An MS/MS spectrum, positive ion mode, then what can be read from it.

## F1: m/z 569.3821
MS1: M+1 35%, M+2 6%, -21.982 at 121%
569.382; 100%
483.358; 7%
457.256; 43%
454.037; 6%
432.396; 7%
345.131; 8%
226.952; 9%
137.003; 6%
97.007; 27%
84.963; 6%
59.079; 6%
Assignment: Ion formula probably C33H54NaO6+. tR 9.5 min. CE 27.5.

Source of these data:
Sample origin: Homo sapiens
Acquired on: Thermo Q Exactive Orbitrap
Extract: ACN phase
Material: Adipocyte spheroids
Time: day 19
Treatment: adipogenic differentiation cocktail
Strain: TERT-hWA
Method: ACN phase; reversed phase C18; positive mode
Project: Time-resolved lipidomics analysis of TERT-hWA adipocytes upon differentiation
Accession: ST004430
